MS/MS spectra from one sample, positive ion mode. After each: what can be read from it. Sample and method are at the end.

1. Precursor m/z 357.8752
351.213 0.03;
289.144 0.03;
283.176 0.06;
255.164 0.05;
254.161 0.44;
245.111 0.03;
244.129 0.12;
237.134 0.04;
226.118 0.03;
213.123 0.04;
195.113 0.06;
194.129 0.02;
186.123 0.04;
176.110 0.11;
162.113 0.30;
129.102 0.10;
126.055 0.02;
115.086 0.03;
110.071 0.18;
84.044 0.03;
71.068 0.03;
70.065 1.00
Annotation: Fragments with one fitting formula: 129.102 C6H13N2O+, 110.071 C5H8N3+, 70.065 C4H8N+. Retention 427 s.

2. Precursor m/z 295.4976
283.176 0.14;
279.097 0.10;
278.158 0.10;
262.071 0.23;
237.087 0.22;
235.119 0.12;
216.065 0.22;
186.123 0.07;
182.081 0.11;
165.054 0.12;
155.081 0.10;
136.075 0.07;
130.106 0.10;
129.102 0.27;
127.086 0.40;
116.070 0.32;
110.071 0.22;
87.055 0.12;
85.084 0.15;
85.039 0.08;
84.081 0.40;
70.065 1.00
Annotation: Fragments with one fitting formula: 87.055 C3H7N2O+, 85.039 C3H5N2O+, 84.081 C5H10N+, 70.065 C4H8N+. Retention 425 s.

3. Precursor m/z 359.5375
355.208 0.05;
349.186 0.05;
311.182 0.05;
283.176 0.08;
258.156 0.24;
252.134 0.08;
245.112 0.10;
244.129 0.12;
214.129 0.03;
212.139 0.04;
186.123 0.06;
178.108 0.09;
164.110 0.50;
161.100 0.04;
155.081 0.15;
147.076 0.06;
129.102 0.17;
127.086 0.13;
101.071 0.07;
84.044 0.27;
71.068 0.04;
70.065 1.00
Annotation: Fragments with one fitting formula: 155.081 C7H11N2O2+, 147.076 C5H11N2O3+, 129.102 C6H13N2O+, 127.086 C6H11N2O+, 101.071 C4H9N2O+, 84.044 C4H6NO+, 70.065 C4H8N+. Retention 425 s.

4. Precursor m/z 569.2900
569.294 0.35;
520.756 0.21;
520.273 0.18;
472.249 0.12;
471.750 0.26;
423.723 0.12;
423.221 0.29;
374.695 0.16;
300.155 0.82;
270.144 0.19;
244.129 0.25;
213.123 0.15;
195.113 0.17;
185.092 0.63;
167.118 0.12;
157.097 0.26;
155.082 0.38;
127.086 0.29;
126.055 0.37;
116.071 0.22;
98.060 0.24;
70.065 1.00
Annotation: Fragments with one fitting formula: 167.118 C9H15N2O+, 157.097 C7H13N2O2+, 155.082 C7H11N2O2+, 127.086 C6H11N2O+, 126.055 C6H8NO2+, 116.071 C5H10NO2+, 98.060 C5H8NO+, 70.065 C4H8N+. Formula candidates: C23H42N6NaO9+ (score 0.15, explains 84%). Retention 425 s.

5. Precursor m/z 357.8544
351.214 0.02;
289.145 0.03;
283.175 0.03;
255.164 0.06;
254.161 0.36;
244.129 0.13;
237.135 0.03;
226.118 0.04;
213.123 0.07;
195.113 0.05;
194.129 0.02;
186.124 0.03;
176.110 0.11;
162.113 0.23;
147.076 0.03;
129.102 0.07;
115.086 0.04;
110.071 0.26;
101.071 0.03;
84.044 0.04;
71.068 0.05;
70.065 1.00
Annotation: Fragments with one fitting formula: 129.102 C6H13N2O+, 110.071 C5H8N3+, 70.065 C4H8N+. Retention 424 s.

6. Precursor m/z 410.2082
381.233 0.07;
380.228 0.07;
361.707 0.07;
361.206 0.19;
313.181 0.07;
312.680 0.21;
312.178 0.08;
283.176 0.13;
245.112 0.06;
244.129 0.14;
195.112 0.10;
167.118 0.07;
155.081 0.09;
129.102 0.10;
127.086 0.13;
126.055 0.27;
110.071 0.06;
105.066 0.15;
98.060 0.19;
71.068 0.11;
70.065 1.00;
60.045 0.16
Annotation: Fragments with one fitting formula: 167.118 C9H15N2O+, 155.081 C7H11N2O2+, 129.102 C6H13N2O+, 127.086 C6H11N2O+, 126.055 C6H8NO2+, 110.071 C5H8N3+, 105.066 C3H9N2O2+, 98.060 C5H8NO+, 70.065 C4H8N+, 60.045 C2H6NO+. Retention 426 s.

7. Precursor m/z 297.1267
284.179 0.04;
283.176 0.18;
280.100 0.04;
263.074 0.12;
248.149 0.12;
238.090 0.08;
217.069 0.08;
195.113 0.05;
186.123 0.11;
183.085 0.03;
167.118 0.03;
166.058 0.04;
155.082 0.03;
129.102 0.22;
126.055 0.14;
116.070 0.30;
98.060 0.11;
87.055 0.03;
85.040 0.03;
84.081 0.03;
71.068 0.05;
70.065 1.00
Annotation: [M+H]+ of C13H17N3O5; a weak lead is Asparaginyl-Tyrosine, NC(=O)CC(N)C(=O)NC(Cc1ccc(O)cc1)C(=O)O or something close to it. Class: Carboxylic acids and derivatives. What was isolated is the M+1 isotope of that ion. Confidence 0.57. Retention 426 s.

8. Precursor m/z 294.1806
294.181 0.41 [C15H24N3O3+ (precursor)];
277.154 0.20 [C15H21N2O3+ (loss of NH3)];
276.170 0.02;
147.113 0.14 [C6H15N2O2+];
130.086 0.03;
129.102 0.39 [C6H13N2O+];
120.081 0.03;
101.107 0.11 [C5H13N2+];
84.081 1.00 [C5H10N+]
Annotation: [M+H]+ of C15H23N3O3; a weak lead is Lysylphenylalanine, NCCCCC(N)C(=O)NC(Cc1ccccc1)C(=O)O or something close to it. Confidence 0.59. Retention 426 s.
Ranked candidates for C15H23N3O3 [M+H]+: Lysylphenylalanine, NCCCCC(N)C(=O)NC(Cc1ccccc1)C(=O)O: 59%; phenylalanyllysine, NCCCCC(NC(=O)C(N)Cc1ccccc1)C(=O)O: 6%; none of these: 35%

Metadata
Sample origin: Homo sapiens
Run details: method: LC-MS/MS positive, data-dependent MS2 setting IE2; material: saliva
Study: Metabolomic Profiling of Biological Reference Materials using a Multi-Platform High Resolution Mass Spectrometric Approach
Tags: Metabolomics, Biofluid
